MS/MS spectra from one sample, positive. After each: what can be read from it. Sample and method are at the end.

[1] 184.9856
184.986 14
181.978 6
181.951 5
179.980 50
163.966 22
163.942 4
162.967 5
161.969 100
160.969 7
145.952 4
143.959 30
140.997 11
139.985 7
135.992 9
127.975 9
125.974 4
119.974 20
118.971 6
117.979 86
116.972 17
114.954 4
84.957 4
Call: Reads as inorganic or metal-containing ion. Estimated probability 0.80. Elutes at 14.7 min.

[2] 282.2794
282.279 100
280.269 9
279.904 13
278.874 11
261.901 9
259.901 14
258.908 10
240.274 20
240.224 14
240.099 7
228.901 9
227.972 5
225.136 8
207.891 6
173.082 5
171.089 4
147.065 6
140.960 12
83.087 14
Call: The ion is C18H36NO+. A better scan would help confirm this. Elutes at 14.6 min.

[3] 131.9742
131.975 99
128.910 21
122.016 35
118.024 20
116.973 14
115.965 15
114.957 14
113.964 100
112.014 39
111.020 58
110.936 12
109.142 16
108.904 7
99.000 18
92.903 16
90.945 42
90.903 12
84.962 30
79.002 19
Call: Reads as iron adduct ion (FeC2H6NO2+). A better scan would help confirm this. Estimated probability 0.92. Elutes at 14.7 min.

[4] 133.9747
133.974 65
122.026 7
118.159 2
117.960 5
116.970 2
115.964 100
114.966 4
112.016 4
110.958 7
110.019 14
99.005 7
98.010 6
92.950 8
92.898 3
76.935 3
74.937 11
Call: Reads as inorganic or metal-containing ion. Estimated probability 0.80. Elutes at 14.7 min.

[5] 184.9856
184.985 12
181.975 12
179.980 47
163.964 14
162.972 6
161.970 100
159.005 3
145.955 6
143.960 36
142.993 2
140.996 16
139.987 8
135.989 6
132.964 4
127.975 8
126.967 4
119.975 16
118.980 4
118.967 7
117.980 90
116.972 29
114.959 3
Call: Reads as inorganic or metal-containing ion. Estimated probability 0.80. Elutes at 14.7 min.

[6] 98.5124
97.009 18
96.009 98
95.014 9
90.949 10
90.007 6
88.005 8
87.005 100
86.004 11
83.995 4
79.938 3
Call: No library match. No formula scored well. Elutes at 14.7 min.

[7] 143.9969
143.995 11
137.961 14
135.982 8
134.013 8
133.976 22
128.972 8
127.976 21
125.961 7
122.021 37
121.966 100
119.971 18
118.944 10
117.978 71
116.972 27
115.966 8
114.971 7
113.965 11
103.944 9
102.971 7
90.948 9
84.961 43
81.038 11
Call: Reads as inorganic or metal-containing ion. Estimated probability 0.80. Elutes at 14.7 min.

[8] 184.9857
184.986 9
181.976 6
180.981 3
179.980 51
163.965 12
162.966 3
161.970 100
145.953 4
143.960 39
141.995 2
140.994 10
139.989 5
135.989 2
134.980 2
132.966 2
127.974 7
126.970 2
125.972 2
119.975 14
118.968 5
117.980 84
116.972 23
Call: Reads as inorganic or metal-containing ion. Estimated probability 0.80. Elutes at 14.7 min.

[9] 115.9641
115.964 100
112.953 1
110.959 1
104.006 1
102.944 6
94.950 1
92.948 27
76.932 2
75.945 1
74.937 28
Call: Reads as inorganic or metal-containing ion. Estimated probability 0.80. Elutes at 14.7 min.

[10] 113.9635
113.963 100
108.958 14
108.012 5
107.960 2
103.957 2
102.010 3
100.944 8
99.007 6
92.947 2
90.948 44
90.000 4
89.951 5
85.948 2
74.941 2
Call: Reads as inorganic or metal-containing ion. Estimated probability 0.80. Elutes at 14.7 min.

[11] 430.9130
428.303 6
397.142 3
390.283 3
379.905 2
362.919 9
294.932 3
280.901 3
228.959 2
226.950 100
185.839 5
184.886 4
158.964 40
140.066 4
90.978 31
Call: Reads as inorganic or metal-containing ion. Estimated probability 0.80. Elutes at 14.6 min.

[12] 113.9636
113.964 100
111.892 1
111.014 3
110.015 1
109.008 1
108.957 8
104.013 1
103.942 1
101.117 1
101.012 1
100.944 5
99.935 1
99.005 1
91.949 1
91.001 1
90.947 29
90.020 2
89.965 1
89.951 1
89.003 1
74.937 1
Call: Reads as inorganic or metal-containing ion. Estimated probability 0.80. Elutes at 14.7 min.

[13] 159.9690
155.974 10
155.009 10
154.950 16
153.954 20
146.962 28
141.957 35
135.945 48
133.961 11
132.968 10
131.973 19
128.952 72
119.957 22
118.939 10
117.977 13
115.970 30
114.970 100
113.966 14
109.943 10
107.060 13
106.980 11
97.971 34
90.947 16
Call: Reads as inorganic or metal-containing ion. Estimated probability 0.80. Elutes at 14.7 min.

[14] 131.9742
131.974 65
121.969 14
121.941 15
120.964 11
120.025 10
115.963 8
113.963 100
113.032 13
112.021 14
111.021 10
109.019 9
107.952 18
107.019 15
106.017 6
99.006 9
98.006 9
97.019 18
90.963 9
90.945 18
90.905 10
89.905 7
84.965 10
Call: Reads as iron adduct ion (FeC2H6NO2+). A better scan would help confirm this. Estimated probability 0.92. Elutes at 14.7 min.

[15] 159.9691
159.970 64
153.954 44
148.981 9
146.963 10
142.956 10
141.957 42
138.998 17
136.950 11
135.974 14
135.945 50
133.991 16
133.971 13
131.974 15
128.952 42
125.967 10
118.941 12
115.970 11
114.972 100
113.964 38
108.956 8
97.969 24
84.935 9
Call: Reads as inorganic or metal-containing ion. Estimated probability 0.80. Elutes at 14.7 min.

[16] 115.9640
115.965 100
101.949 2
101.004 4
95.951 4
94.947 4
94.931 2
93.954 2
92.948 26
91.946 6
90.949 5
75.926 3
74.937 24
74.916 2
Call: Reads as inorganic or metal-containing ion. Estimated probability 0.80. Elutes at 14.7 min.

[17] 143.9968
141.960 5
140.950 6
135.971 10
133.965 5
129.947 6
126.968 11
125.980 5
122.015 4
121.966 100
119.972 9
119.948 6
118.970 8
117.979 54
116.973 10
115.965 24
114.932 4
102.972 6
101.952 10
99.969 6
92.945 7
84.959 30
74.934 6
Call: Reads as inorganic or metal-containing ion. Estimated probability 0.80. Elutes at 14.7 min.

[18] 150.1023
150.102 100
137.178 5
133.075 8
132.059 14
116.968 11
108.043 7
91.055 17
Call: Tentatively 2-benzylguanidine, NC(N)=NCc1ccccc1 (C8H11N3, [M+H]+). Elutes at 14.6 min.

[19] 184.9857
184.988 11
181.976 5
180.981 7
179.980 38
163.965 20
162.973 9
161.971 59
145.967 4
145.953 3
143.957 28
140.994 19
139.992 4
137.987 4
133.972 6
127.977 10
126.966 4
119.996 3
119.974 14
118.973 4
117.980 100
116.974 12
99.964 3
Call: Reads as inorganic or metal-containing ion. Estimated probability 0.80. Elutes at 14.6 min.

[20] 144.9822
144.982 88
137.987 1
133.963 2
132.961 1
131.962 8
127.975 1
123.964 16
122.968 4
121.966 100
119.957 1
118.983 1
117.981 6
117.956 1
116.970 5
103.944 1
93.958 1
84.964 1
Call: Reads as inorganic or metal-containing ion. Estimated probability 0.80. Elutes at 14.6 min.

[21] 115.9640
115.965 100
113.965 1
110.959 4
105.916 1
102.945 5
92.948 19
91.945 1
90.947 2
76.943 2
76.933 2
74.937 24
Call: Reads as inorganic or metal-containing ion. Estimated probability 0.80. Elutes at 14.7 min.

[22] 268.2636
268.263 100 precursor
226.254 33 C15H32N+ (C2H2O lost)
226.211 6
226.126 5
215.180 5
153.158 5
149.070 9
139.150 10
135.003 10
111.117 7 C8H15+
98.062 6
97.102 18 C7H13+
83.086 7 C6H11+
Call: Ion C17H34NO+, likely [M+H]+ of C17H33NO; structure open. Estimated probability 0.85. Elutes at 14.6 min.

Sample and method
Organism: Citrus sinensis
MS platform: maXis 4G
Preparation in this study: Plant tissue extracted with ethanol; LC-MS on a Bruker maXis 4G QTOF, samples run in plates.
Sample metadata: strain: Hamlin; genotype: rootstock: Swingle; hlb disease rating: 1; health: Survivor; material: Leaf
Title: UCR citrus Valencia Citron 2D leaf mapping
